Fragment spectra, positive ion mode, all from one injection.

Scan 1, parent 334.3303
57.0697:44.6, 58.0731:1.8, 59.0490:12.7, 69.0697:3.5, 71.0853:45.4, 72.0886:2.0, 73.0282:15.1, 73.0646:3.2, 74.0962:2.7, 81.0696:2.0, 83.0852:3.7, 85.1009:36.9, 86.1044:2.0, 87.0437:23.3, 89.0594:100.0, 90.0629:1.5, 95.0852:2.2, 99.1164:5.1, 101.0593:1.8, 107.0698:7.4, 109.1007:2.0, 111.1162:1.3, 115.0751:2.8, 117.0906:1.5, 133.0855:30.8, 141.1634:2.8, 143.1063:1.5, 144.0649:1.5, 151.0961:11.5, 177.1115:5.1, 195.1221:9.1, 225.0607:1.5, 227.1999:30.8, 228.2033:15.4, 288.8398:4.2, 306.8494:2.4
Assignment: Ion C19H44NO3+, likely [M+NH4]+ of C19H40O3; structure open. RT 1436 s.
Possible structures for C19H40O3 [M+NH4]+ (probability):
2-(2-pentadecoxyethoxy)ethanol, CCCCCCCCCCCCCCCOCCOCCO (0.46)
not listed (0.54)
Fragment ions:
57.0697 = C4H9+
59.0490 = C3H7O+
71.0853 = C5H11+
73.0282 = C3H5O2+
85.1009 = C6H13+
87.0437 = C4H7O2+
99.1164 = C7H15+
107.0698 = C4H11O3+

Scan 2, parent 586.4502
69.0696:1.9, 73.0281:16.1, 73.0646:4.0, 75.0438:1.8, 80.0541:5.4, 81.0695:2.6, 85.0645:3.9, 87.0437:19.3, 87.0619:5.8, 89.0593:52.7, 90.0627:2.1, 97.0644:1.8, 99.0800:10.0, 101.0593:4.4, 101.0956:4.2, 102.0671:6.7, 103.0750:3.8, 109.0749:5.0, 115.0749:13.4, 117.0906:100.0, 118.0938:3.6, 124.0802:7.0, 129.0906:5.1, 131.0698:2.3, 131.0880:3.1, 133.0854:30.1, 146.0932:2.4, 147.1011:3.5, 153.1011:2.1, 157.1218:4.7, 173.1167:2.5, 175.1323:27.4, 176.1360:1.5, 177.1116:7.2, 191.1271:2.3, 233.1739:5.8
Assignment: Tentative composition C29H64NO10+. RT 1442 s.
Fragment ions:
73.0281 = C3H5O2+
87.0437 = C4H7O2+
89.0593 = C4H9O2+
99.0800 = C6H11O+
101.0593 = C5H9O2+
101.0956 = C6H13O+
115.0749 = C6H11O2+
117.0906 = C6H13O2+
129.0906 = C7H13O2+
157.1218 = C9H17O2+
175.1323 = C9H19O3+
177.1116 = C8H17O4+
233.1739 = C12H25O4+

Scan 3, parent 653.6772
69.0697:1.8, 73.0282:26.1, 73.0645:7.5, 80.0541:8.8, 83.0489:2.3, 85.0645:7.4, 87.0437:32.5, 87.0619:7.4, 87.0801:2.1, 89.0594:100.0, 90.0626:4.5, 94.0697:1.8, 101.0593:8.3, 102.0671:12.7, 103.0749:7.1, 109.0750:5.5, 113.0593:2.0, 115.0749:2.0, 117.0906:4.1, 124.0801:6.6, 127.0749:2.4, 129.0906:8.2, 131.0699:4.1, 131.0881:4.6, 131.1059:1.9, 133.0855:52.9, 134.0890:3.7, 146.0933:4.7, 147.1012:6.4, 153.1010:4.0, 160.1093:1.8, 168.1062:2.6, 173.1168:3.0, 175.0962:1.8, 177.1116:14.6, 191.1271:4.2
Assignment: Fragments with one fitting formula: 147.1012 C7H15O3+, 129.0906 C7H13O2+, 103.0749 C5H11O2+, 101.0593 C5H9O2+, 89.0594 C4H9O2+, 87.0437 C4H7O2+, 85.0645 C5H9O+, 73.0645 C4H9O+, 73.0282 C3H5O2+. RT 1442 s.

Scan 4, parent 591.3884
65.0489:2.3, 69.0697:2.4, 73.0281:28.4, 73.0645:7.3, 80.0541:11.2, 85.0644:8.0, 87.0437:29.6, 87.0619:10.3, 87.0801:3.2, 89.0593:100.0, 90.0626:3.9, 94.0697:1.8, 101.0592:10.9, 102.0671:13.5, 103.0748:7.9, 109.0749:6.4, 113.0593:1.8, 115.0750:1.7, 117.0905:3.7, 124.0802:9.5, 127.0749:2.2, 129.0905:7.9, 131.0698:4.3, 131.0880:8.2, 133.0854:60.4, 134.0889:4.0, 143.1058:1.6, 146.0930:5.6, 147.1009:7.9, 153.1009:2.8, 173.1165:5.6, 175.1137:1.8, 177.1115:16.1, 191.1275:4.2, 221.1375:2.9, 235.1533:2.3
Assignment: Candidate ion formulas, none certain: C34H55O8+ (80% of fragment height). Fragments with one fitting formula: 173.1165 C9H17O3+, 147.1009 C7H15O3+, 129.0905 C7H13O2+, 103.0748 C5H11O2+, 101.0592 C5H9O2+, 89.0593 C4H9O2+, 87.0437 C4H7O2+, 85.0644 C5H9O+, 73.0645 C4H9O+, 73.0281 C3H5O2+. RT 1446 s.

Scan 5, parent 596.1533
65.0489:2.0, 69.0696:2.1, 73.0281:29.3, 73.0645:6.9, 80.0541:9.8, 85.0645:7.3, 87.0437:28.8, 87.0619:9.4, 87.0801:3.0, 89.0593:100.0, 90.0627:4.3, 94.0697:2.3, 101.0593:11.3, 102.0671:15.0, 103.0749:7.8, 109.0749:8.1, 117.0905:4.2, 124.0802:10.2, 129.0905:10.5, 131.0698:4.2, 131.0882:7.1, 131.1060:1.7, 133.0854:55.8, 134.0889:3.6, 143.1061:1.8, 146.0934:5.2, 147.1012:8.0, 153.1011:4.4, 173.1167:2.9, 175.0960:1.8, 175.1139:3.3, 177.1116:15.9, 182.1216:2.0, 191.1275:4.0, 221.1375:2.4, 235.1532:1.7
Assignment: Candidate ion formulas, none certain: C33H26NO10+ (75% of fragment height). If C33H26NO10+: main product ions: 131.0698 C6H11O3+, 129.0905 C7H13O2+, 103.0749 C5H11O2+, 101.0593 C5H9O2+, 89.0593 C4H9O2+, 87.0437 C4H7O2+, 85.0645 C5H9O+, 73.0645 C4H9O+, 73.0281 C3H5O2+. RT 1436 s.

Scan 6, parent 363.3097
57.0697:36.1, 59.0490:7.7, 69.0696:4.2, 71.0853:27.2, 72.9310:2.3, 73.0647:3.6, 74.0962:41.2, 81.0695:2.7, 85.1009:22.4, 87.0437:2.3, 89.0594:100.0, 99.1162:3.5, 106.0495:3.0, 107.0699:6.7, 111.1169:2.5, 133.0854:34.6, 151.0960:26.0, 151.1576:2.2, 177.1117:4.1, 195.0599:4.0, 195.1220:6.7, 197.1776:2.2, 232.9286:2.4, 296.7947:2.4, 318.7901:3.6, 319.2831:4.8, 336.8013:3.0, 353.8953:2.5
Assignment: Tentatively 2-[2-[2-[2-(5-methylundecoxy)ethoxy]ethoxy]ethoxy]ethanol, CCCCCCC(C)CCCCOCCOCCOCCOCCO or a related isomer (C20H42O5, [M+H]+). Class: Organooxygen compounds. RT 1444 s.
Possible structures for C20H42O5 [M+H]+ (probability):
3,6,9,12-Tetraoxatetracosan-1-ol, CCCCCCCCCCCCOCCOCCOCCOCCO (0.30)
2-[2-[2-[2-(3-methylundecoxy)ethoxy]ethoxy]ethoxy]ethanol, CCCCCCCCC(C)CCOCCOCCOCCOCCO (0.07)
2-[2-[2-[2-(5-methylundecoxy)ethoxy]ethoxy]ethoxy]ethanol, CCCCCCC(C)CCCCOCCOCCOCCOCCO (0.06)
2-[2-[2-[2-(4-methylundecoxy)ethoxy]ethoxy]ethoxy]ethanol, CCCCCCCC(C)CCCOCCOCCOCCOCCO (0.03)
not listed (0.54)
Fragment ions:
57.0697 = C4H9+
59.0490 = C3H7O+
69.0696 = C5H9+
71.0853 = C5H11+
85.1009 = C6H13+
107.0699 = C4H11O3+
151.0960 = C6H15O4+
195.1220 = C8H19O5+
319.2831 = C18H39O4+ (loss of C2H4O)

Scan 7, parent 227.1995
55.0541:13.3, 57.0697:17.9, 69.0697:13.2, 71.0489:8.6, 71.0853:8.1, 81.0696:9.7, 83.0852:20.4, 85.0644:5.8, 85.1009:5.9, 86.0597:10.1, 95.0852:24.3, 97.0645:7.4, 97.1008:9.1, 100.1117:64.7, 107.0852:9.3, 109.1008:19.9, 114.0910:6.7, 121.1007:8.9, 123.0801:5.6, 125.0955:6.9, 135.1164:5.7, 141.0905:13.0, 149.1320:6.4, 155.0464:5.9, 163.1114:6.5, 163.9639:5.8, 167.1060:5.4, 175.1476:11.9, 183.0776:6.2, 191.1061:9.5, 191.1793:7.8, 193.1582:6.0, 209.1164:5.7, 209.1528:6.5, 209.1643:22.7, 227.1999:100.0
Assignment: Ion C14H27O2+, likely [M+H]+ of C14H26O2; structure open. RT 1445 s.
Fragment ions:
55.0541 = C4H7+
57.0697 = C4H9+
69.0697 = C5H9+
71.0489 = C4H7O+
71.0853 = C5H11+
81.0696 = C6H9+
83.0852 = C6H11+
85.0644 = C5H9O+
85.1009 = C6H13+
95.0852 = C7H11+
97.0645 = C6H9O+
97.1008 = C7H13+
107.0852 = C8H11+
109.1008 = C8H13+
121.1007 = C9H13+
123.0801 = C8H11O+
125.0955 = C8H13O+
141.0905 = C8H13O2+ (loss of C6H14)
149.1320 = C11H17+ (loss of C3H10O2)
175.1476 = C13H19+ (loss of CH8O2)
191.1793 = C14H23+ (loss of 2 H2O)
193.1582 = C13H21O+ (loss of CH6O)
227.1999 = C14H27O2+ (precursor)

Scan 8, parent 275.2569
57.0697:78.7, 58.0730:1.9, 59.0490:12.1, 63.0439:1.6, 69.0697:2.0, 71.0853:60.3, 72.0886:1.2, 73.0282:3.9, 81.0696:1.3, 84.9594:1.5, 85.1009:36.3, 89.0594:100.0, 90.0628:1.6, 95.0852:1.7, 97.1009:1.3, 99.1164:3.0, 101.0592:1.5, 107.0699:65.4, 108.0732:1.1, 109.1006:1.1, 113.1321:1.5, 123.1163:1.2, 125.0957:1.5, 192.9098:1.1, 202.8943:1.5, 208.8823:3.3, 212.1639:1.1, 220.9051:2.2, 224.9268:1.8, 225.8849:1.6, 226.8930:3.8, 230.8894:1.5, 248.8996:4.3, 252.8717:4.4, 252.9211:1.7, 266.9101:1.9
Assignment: Likely 2-(2-dodecoxyethoxy)ethanol, CCCCCCCCCCCCOCCOCCO or a close isomer (C16H34O3, [M+H]+). Class: Organooxygen compounds. RT 1437 s.
Possible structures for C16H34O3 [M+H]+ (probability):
2-(2-dodecoxyethoxy)ethanol, CCCCCCCCCCCCOCCOCCO (0.77)
not listed (0.23)
Fragment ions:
57.0697 = C4H9+
59.0490 = C3H7O+
71.0853 = C5H11+
85.1009 = C6H13+
107.0699 = C4H11O3+

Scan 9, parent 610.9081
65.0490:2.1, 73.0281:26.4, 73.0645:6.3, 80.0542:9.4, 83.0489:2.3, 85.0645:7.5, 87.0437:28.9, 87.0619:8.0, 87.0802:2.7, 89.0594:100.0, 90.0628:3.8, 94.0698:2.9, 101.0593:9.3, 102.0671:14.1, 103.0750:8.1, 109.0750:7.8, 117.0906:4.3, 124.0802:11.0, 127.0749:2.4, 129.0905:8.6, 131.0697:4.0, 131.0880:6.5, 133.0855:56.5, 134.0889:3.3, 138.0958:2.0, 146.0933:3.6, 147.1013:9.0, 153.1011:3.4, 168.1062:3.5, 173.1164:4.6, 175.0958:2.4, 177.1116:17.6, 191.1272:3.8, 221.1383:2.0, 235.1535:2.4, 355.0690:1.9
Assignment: Fragments with one fitting formula: 147.1013 C7H15O3+, 129.0905 C7H13O2+, 103.0750 C5H11O2+, 101.0593 C5H9O2+, 89.0594 C4H9O2+, 87.0437 C4H7O2+, 85.0645 C5H9O+, 73.0645 C4H9O+, 73.0281 C3H5O2+. RT 1441 s.

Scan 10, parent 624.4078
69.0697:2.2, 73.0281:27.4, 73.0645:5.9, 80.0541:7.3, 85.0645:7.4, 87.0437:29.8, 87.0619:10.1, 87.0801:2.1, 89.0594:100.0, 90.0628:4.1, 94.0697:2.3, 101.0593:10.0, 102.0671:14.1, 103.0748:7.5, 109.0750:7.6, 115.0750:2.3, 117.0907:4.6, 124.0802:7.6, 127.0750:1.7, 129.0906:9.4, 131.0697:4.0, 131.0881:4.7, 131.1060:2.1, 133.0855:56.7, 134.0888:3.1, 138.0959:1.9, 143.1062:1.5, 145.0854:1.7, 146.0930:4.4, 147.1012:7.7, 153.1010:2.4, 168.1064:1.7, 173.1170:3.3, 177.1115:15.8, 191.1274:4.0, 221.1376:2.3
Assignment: Candidate ion formulas, none certain: C34H58NO9+ (79% of fragment height). If C34H58NO9+: main product ions: 147.1012 C7H15O3+, 131.0697 C6H11O3+, 129.0906 C7H13O2+, 117.0907 C6H13O2+, 103.0748 C5H11O2+, 101.0593 C5H9O2+, 87.0437 C4H7O2+, 85.0645 C5H9O+, 73.0645 C4H9O+, 73.0281 C3H5O2+. RT 1441 s.

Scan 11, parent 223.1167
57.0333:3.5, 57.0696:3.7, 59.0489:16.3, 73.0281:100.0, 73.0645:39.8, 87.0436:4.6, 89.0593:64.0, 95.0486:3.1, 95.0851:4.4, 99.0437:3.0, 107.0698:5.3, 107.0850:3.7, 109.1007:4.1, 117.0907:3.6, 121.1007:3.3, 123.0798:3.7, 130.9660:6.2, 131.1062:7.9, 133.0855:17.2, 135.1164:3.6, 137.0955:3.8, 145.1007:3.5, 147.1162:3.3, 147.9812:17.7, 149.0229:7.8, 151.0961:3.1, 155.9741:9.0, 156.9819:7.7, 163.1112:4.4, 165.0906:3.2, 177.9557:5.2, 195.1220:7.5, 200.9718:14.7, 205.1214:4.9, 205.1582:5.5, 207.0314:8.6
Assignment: Tentatively 2-[2-[2-(2-hydroxyethoxy)ethoxy]ethoxy]ethyl formate, O=COCCOCCOCCOCCO (C9H18O6, [M+H]+). RT 1444 s.
Possible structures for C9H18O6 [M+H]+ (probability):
2-[2-[2-(2-hydroxyethoxy)ethoxy]ethoxy]ethyl formate, O=COCCOCCOCCOCCO (0.50)
not listed (0.50)
Fragment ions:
59.0489 = C3H7O+
73.0281 = C3H5O2+
73.0645 = C4H9O+
87.0436 = C4H7O2+
89.0593 = C4H9O2+
95.0851 = C7H11+
107.0698 = C4H11O3+
109.1007 = C8H13+
131.1062 = C7H15O2+ (loss of C2H4O4)
195.1220 = C8H19O5+ (loss of CO)

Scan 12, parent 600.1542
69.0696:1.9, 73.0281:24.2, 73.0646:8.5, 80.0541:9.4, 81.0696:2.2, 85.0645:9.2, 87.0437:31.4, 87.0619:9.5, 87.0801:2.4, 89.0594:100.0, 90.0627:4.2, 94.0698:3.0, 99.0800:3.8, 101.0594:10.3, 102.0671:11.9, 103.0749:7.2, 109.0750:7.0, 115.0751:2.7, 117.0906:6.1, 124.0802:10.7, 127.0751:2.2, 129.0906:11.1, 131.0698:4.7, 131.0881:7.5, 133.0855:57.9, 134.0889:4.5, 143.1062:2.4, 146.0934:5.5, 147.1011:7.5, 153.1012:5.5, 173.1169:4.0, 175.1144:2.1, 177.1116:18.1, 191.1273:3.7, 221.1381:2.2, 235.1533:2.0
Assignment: Candidate ion formulas, none certain: C25H30NO16+ (77% of fragment height). The first would be C25H26O16 as [M+NH4]+. If C25H30NO16+: fragment formulas: 177.1116 C8H17O4+, 173.1169 C9H17O3+, 147.1011 C7H15O3+, 131.0698 C6H11O3+, 129.0906 C7H13O2+, 117.0906 C6H13O2+, 103.0749 C5H11O2+, 101.0594 C5H9O2+, 89.0594 C4H9O2+, 87.0437 C4H7O2+, 85.0645 C5H9O+, 73.0646 C4H9O+, 73.0281 C3H5O2+. RT 1446 s.

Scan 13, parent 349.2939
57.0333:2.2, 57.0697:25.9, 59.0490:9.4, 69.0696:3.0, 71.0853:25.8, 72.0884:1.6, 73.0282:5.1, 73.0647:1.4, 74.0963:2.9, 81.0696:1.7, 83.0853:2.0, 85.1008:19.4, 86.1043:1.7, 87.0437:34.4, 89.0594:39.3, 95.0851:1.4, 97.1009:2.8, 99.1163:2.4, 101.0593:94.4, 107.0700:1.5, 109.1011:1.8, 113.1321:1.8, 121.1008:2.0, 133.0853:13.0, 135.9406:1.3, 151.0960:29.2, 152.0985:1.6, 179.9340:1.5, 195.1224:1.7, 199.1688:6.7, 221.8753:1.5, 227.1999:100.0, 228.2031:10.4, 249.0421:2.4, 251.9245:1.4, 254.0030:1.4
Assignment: Tentative composition C19H41O5+. Class: Organooxygen compounds. RT 1438 s.
Fragment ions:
57.0697 = C4H9+
59.0490 = C3H7O+
71.0853 = C5H11+
73.0282 = C3H5O2+
85.1008 = C6H13+
87.0437 = C4H7O2+
101.0593 = C5H9O2+
151.0960 = C6H15O4+

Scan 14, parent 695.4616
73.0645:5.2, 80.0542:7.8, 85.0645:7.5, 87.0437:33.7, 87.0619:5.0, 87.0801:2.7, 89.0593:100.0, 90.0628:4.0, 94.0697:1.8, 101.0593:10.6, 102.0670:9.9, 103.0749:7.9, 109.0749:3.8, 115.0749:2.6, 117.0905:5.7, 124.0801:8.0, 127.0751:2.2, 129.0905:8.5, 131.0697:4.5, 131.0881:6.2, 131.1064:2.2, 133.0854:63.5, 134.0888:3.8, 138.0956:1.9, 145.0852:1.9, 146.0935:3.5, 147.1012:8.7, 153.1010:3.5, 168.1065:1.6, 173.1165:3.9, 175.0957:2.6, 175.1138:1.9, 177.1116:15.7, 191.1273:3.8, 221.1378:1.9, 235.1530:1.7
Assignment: Candidate ion formulas, none certain: C39H68O8P+ (82% of fragment height). The first would be C39H67O8P as [M+H]+. If C39H68O8P+: main product ions: 147.1012 C7H15O3+, 131.0697 C6H11O3+, 129.0905 C7H13O2+, 117.0905 C6H13O2+, 103.0749 C5H11O2+, 101.0593 C5H9O2+, 87.0437 C4H7O2+, 85.0645 C5H9O+, 73.0645 C4H9O+. RT 1446 s.

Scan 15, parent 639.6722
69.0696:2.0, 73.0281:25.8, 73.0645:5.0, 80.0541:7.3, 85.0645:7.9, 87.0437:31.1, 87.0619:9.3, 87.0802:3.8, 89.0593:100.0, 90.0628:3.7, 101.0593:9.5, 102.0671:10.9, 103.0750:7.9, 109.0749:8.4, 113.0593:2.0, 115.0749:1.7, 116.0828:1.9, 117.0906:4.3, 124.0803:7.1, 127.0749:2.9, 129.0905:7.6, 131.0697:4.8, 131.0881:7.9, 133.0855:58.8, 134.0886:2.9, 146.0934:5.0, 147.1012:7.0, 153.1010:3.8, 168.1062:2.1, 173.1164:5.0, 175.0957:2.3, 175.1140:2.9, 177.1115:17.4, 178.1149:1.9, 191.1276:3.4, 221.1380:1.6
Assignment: Fragments with one fitting formula: 147.1012 C7H15O3+, 129.0905 C7H13O2+, 103.0750 C5H11O2+, 101.0593 C5H9O2+, 89.0593 C4H9O2+, 87.0437 C4H7O2+, 85.0645 C5H9O+, 73.0645 C4H9O+, 73.0281 C3H5O2+. RT 1441 s.

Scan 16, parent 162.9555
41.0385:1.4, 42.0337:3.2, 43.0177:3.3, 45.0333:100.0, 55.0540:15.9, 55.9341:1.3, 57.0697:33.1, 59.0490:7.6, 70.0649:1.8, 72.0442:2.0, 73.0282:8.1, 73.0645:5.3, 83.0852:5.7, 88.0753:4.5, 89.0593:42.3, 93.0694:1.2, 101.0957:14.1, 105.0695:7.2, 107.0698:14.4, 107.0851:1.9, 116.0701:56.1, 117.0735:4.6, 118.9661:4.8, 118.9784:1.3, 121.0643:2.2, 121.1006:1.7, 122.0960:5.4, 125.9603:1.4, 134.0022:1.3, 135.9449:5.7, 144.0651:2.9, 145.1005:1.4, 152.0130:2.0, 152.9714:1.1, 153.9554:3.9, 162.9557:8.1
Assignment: Unassigned. RT 1444 s.

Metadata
Organism: Archangium primigenium
Instrument: Orbitrap Fusion
Method: Orbitrap Fusion
Project: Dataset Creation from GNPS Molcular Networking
